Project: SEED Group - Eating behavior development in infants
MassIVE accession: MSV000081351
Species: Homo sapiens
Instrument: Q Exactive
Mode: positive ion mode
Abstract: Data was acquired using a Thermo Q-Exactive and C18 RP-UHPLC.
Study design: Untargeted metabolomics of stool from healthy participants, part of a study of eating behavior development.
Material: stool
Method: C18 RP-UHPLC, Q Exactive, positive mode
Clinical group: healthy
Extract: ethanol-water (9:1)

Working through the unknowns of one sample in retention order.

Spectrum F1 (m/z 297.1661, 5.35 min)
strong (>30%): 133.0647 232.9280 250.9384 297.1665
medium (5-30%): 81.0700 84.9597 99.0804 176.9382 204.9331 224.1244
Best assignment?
Reads as inorganic or metal-containing ion. A better scan would help confirm this. Confidence 0.78.

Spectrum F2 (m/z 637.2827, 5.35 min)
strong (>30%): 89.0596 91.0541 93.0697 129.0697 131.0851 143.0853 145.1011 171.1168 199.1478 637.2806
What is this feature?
Tentative composition C30H46NaO13+. Confidence 0.56.
Peak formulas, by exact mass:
- m/z 89.0596 C4H9O2+
- m/z 91.0541 C7H7+
- m/z 93.0697 C7H9+
- m/z 129.0697 C10H9+
- m/z 131.0851 C10H11+
- m/z 143.0853 C11H11+
- m/z 145.1011 C11H13+
- m/z 171.1168 C13H15+
- m/z 199.1478 C15H19+
- m/z 637.2806 precursor

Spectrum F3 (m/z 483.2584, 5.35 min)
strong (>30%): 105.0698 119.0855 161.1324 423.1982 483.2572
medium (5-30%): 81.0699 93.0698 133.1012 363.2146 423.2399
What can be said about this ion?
Tentative composition C26H35N4O5+. The call may need more than this one scan. Confidence 0.53.
Peak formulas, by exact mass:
- m/z 81.0699 C6H9+
- m/z 93.0698 C7H9+
- m/z 105.0698 C8H9+
- m/z 119.0855 C9H11+
- m/z 161.1324 C12H17+
- m/z 423.2399 C24H31N4O3+ (loss of C2H4O2)
- m/z 483.2572 precursor

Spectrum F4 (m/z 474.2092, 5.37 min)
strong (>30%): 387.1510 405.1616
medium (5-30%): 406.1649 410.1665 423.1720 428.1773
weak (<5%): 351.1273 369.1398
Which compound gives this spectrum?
Tentative formulas, best first: C18H37NO11P+ (87% of fragment height).

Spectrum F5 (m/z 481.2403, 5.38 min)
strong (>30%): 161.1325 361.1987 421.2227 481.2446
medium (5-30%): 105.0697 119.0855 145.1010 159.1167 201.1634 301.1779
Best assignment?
Precursor loses C6H12O6 to 301.1779. Small ions: 161.1325 C12H17+, 159.1167 C12H15+, 145.1010 C11H13+, 119.0855 C9H11+, 105.0697 C8H9+. Tentative formulas, best first: C25H37O9+ (100% of fragment height).

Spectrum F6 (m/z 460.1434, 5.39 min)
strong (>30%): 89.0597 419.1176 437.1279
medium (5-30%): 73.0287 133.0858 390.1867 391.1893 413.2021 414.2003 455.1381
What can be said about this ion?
Small ions: 89.0597 C4H9O2+, 73.0287 C3H5O2+. Possible markers: 89.0597 (polyethylene glycol unit).

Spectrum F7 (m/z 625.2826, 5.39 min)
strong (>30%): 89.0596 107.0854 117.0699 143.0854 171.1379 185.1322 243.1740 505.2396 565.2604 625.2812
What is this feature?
Precursor loses C2H4O2 to 565.2604. Small ions: 143.0854 C11H11+, 117.0699 C9H9+, 107.0854 C8H11+, 89.0596 C4H9O2+. Possible markers: 89.0596 (polyethylene glycol unit).

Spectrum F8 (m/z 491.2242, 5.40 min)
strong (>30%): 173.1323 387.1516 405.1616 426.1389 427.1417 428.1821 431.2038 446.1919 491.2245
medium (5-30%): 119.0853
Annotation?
Ion C24H36NaO9+, likely [M+Na]+ of C24H36O9; structure open. Confidence 0.92.
Peak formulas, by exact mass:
- m/z 119.0853 C9H11+
- m/z 173.1323 C13H17+
- m/z 431.2038 C22H32NaO7+ (loss of C2H4O2)
- m/z 446.1919 C22H31NaO8+•
- m/z 491.2245 precursor

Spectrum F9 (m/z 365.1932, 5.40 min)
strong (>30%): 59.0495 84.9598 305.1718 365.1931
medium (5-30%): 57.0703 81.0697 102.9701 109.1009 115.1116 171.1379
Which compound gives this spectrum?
Tentative composition C18H30NaO6+. A better scan would help confirm this. Confidence 0.72.
Peak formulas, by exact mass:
- m/z 57.0703 C4H9+
- m/z 59.0495 C3H7O+
- m/z 81.0697 C6H9+
- m/z 109.1009 C8H13+
- m/z 115.1116 C7H15O+
- m/z 171.1379 C10H19O2+
- m/z 305.1718 C16H26NaO4+ (loss of C2H4O2)
- m/z 365.1931 precursor

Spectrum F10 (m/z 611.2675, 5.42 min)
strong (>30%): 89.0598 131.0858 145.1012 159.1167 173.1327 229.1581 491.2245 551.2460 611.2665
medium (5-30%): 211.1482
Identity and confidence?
Ion C28H44NaO13+, likely [M+Na]+ of C28H44O13; structure open. This ion alone may not settle the call. Confidence 0.75.
Peak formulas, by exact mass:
- m/z 89.0598 C4H9O2+
- m/z 131.0858 C10H11+
- m/z 145.1012 C11H13+
- m/z 159.1167 C12H15+
- m/z 173.1327 C13H17+
- m/z 211.1482 C16H19+
- m/z 229.1581 C16H21O+
- m/z 551.2460 C26H40NaO11+ (loss of C2H4O2)
- m/z 611.2665 precursor

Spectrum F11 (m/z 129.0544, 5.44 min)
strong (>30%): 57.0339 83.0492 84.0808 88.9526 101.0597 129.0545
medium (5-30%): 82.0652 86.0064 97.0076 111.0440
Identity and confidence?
Precursor loses H2O to 111.0440, CO to 101.0597, CH2O2 to 83.0492. Small ions: 57.0339 C3H5O+.

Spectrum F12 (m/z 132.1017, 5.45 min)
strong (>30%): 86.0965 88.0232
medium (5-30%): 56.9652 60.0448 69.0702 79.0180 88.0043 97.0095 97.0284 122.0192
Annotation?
[M+H]+ of C6H13NO2; a weak lead is Leucine, CC(C)CC(N)C(=O)O or something close to it. Class: Carboxylic acids and derivatives. Confidence 0.50.
Peak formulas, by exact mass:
- m/z 60.0448 C2H6NO+ (loss of C4H8O)
- m/z 69.0702 C5H9+ (loss of CH5NO2)
- m/z 86.0965 C5H12N+ (loss of CH2O2)
Chance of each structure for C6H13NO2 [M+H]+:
- Leucine, CC(C)CC(N)C(=O)O (0.50)
- Isoleucine, CCC(C)C(N)C(=O)O (0.08)
- Norleucine, CCCCC(N)C(=O)O (0.03)
- something else (0.39)

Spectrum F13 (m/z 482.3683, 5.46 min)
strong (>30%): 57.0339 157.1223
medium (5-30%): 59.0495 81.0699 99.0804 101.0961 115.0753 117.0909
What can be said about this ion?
Ion C24H52NO8+, likely [M+NH4]+ of C24H48O8; structure open. Confidence 0.88.
Peak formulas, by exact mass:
- m/z 57.0339 C3H5O+
- m/z 59.0495 C3H7O+
- m/z 81.0699 C6H9+
- m/z 99.0804 C6H11O+
- m/z 101.0961 C6H13O+
- m/z 115.0753 C6H11O2+
- m/z 117.0909 C6H13O2+
- m/z 157.1223 C9H17O2+
Chance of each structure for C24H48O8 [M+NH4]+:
- C=CCOCC(C)OCC(C)OCC(C)OCC(C)OCC(C)OCC(C)OCC(C)O (in silico) (0.10)
- 1,5,9,13,17,21,25,29-octaoxacyclodotriacontane, C1COCCCOCCCOCCCOCCCOCCCOCCCOCCCOC1 (0.08)
- something else (0.82)

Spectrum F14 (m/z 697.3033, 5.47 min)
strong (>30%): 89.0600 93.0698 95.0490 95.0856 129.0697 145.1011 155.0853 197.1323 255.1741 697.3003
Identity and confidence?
Small ions: 155.0853 C12H11+, 145.1011 C11H13+, 129.0697 C10H9+, 95.0856 C7H11+, 93.0698 C7H9+, 89.0600 C4H9O2+. Possible markers: 89.0600 (polyethylene glycol unit). Tentative formulas, best first: C34H49O15+ (95% of fragment height); C29H49N2O17+ (100% of fragment height).

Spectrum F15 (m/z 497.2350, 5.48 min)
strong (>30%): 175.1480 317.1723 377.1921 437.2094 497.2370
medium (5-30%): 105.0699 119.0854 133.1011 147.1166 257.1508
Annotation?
Precursor loses C6H12O6 to 317.1723. Small ions: 147.1166 C11H15+, 119.0854 C9H11+, 105.0699 C8H9+.

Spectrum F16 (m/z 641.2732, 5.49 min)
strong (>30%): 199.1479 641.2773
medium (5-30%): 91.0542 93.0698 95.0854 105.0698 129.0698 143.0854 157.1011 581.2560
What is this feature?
Small ions: 157.1011 C12H13+, 143.0854 C11H11+, 129.0698 C10H9+, 105.0698 C8H9+, 95.0854 C7H11+, 93.0698 C7H9+, 91.0542 C7H7+. Possible markers: 91.0542 (benzyl or tropylium). Tentative formulas, best first: C38H41O9+ (100% of fragment height).

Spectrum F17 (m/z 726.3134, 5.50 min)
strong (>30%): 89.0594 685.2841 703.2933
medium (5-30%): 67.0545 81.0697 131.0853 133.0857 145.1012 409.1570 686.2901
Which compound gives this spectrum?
Small ions: 145.1012 C11H13+, 131.0853 C10H11+, 89.0594 C4H9O2+, 81.0697 C6H9+, 67.0545 C5H7+. Possible markers: 89.0594 (polyethylene glycol unit).

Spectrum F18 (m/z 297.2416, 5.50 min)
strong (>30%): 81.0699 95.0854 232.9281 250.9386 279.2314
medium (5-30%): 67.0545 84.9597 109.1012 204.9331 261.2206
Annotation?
Composition C18H33O3+; not identified further. Confidence 0.97.
Peak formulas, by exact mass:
- m/z 67.0545 C5H7+
- m/z 81.0699 C6H9+
- m/z 95.0854 C7H11+
- m/z 109.1012 C8H13+
- m/z 261.2206 C18H29O+ (loss of 2 H2O)
- m/z 279.2314 C18H31O2+ (loss of H2O)

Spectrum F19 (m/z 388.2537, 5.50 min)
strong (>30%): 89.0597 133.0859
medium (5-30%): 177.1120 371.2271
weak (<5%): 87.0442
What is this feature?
[M+NH4]+ of C16H34O9, probably Octaethylene glycol, OCCOCCOCCOCCOCCOCCOCCOCCO. Class: Organooxygen compounds. Confidence 0.89.
Peak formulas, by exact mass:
- m/z 87.0442 C4H7O2+
- m/z 89.0597 C4H9O2+
- m/z 177.1120 C8H17O4+
- m/z 371.2271 C16H35O9+ (loss of NH3)
Chance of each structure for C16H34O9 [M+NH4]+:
- Octaethylene glycol, OCCOCCOCCOCCOCCOCCOCCOCCO (0.89)
- something else (0.11)

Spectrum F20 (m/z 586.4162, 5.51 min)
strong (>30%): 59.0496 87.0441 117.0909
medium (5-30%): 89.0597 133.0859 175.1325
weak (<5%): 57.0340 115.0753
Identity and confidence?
Ion C28H60NO11+, likely [M+NH4]+ of C28H56O11; structure open. Class: Organooxygen compounds. Confidence 0.83.
Peak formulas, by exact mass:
- m/z 57.0340 C3H5O+
- m/z 59.0496 C3H7O+
- m/z 87.0441 C4H7O2+
- m/z 89.0597 C4H9O2+
- m/z 115.0753 C6H11O2+
- m/z 117.0909 C6H13O2+
- m/z 175.1325 C9H19O3+

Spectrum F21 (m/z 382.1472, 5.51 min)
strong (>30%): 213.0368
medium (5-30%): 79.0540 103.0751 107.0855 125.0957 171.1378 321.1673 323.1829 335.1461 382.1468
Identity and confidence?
Small ions: 107.0855 C8H11+, 79.0540 C6H7+. Tentative formulas, best first: C22H24NO3S+ (75% of fragment height); C16H25NNaO8+ (79% of fragment height).

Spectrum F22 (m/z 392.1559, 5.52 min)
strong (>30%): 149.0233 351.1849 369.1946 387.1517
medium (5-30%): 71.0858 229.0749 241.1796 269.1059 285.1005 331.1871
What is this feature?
Small ions: 71.0858 C5H11+.

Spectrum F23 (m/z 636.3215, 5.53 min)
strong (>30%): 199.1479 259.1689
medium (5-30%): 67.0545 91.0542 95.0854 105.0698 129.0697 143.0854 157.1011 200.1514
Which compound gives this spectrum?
Small ions: 157.1011 C12H13+, 143.0854 C11H11+, 129.0697 C10H9+, 105.0698 C8H9+, 95.0854 C7H11+, 91.0542 C7H7+, 67.0545 C5H7+. Tentative formulas, best first: C29H50NO14+ (96% of fragment height).

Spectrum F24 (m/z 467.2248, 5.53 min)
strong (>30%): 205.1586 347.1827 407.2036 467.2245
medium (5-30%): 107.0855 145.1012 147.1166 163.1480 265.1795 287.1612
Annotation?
Ion C22H36NaO9+, likely [M+Na]+ of C22H36O9; structure open. Confidence 0.87.
Peak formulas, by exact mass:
- m/z 107.0855 C8H11+
- m/z 145.1012 C11H13+
- m/z 147.1166 C11H15+
- m/z 163.1480 C12H19+
- m/z 205.1586 C14H21O+
- m/z 265.1795 C16H25O3+
- m/z 287.1612 C16H24NaO3+
- m/z 347.1827 C18H28NaO5+
- m/z 407.2036 C20H32NaO7+ (loss of C2H4O2)
- m/z 467.2245 precursor

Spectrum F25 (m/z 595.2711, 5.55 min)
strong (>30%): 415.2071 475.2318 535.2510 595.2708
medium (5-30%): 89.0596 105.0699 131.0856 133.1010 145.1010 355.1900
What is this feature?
Tentative composition C28H44NaO12+. This ion alone may not settle the call. Confidence 0.86.
Peak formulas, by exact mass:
- m/z 89.0596 C4H9O2+
- m/z 105.0699 C8H9+
- m/z 131.0856 C10H11+
- m/z 145.1010 C11H13+
- m/z 355.1900 C20H28NaO4+
- m/z 415.2071 C22H32NaO6+
- m/z 535.2510 C26H40NaO10+ (loss of C2H4O2)
- m/z 595.2708 precursor

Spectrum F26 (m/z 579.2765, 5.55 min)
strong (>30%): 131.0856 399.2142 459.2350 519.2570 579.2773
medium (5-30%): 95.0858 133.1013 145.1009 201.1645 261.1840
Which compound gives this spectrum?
Tentative composition C28H44NaO11+. Confidence 0.59.
Peak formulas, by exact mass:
- m/z 95.0858 C7H11+
- m/z 131.0856 C10H11+
- m/z 145.1009 C11H13+
- m/z 201.1645 C15H21+
- m/z 399.2142 C22H32NaO5+
- m/z 519.2570 C26H40NaO9+ (loss of C2H4O2)
- m/z 579.2773 precursor

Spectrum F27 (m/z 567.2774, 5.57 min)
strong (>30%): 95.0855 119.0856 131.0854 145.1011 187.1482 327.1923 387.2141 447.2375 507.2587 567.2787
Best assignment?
Ion C27H44NaO11+, likely [M+Na]+ of C27H44O11; structure open. This ion alone may not settle the call. Confidence 0.77.
Peak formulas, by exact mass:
- m/z 95.0855 C7H11+
- m/z 119.0856 C9H11+
- m/z 131.0854 C10H11+
- m/z 145.1011 C11H13+
- m/z 187.1482 C14H19+
- m/z 327.1923 C19H28NaO3+
- m/z 387.2141 C21H32NaO5+
- m/z 567.2787 precursor

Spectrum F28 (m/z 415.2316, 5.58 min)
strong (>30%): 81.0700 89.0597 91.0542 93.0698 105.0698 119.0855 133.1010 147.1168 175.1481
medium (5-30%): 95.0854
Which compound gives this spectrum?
Ion C21H35O8+, likely [M+H]+ of C21H34O8; structure open. Confidence 0.86.
Peak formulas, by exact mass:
- m/z 81.0700 C6H9+
- m/z 89.0597 C4H9O2+
- m/z 91.0542 C7H7+
- m/z 93.0698 C7H9+
- m/z 95.0854 C7H11+
- m/z 105.0698 C8H9+
- m/z 119.0855 C9H11+
- m/z 147.1168 C11H15+
- m/z 175.1481 C13H19+
Chance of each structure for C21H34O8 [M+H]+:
- CC(=O)OC(C)C=CC1=C(C)CC(OC2OC(CO)C(O)C(O)C2O)CC1(C)C (in silico) (0.11)
- something else (0.89)

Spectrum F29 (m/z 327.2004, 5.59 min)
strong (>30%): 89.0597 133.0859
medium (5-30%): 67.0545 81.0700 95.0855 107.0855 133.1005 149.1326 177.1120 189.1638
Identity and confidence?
[M+H]+ of C14H30O8; best candidate, uncertain: heptaethylene glycol, OCCOCCOCCOCCOCCOCCOCCO. Confidence 0.58.
Peak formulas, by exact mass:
- m/z 67.0545 C5H7+
- m/z 81.0700 C6H9+
- m/z 89.0597 C4H9O2+
- m/z 95.0855 C7H11+
- m/z 107.0855 C8H11+
- m/z 149.1326 C11H17+
- m/z 177.1120 C8H17O4+
Chance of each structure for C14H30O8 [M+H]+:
- heptaethylene glycol, OCCOCCOCCOCCOCCOCCOCCO (0.58)
- something else (0.42)

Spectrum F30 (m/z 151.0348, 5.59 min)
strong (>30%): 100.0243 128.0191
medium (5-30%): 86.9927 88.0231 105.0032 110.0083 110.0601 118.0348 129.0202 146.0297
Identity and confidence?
Probably not a sample metabolite as such: magnesium adduct ion, MgC5H7N2O2+. A better scan would help confirm this. Confidence 0.74.

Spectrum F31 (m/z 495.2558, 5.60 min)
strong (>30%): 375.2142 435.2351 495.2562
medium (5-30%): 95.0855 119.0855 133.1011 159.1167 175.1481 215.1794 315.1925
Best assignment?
Ion C24H40NaO9+, likely [M+Na]+ of C24H40O9; structure open. Confidence 0.78.
Peak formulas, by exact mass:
- m/z 95.0855 C7H11+
- m/z 119.0855 C9H11+
- m/z 159.1167 C12H15+
- m/z 175.1481 C13H19+
- m/z 215.1794 C16H23+
- m/z 315.1925 C18H28NaO3+
- m/z 435.2351 C22H36NaO7+ (loss of C2H4O2)
- m/z 495.2562 precursor

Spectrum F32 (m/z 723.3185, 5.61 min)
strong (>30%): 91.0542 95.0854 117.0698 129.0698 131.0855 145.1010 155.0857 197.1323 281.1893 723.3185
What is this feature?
Ion C34H52NaO15+, likely [M+Na]+ of C34H52O15; structure open. This ion alone may not settle the call. Confidence 0.72.
Peak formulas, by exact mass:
- m/z 91.0542 C7H7+
- m/z 95.0854 C7H11+
- m/z 117.0698 C9H9+
- m/z 129.0698 C10H9+
- m/z 131.0855 C10H11+
- m/z 145.1010 C11H13+
- m/z 155.0857 C12H11+
- m/z 197.1323 C15H17+
- m/z 723.3185 precursor

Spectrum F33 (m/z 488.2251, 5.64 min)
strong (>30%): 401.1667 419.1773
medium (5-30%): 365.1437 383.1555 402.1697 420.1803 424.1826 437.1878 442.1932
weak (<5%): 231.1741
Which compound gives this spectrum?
Tentative formulas, best first: C19H39NO11P+ (95% of fragment height).

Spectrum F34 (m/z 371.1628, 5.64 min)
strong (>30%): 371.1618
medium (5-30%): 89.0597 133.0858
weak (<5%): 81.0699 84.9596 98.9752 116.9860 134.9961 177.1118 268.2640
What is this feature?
Small ions: 89.0597 C4H9O2+, 81.0699 C6H9+. Possible markers: 89.0597 (polyethylene glycol unit).
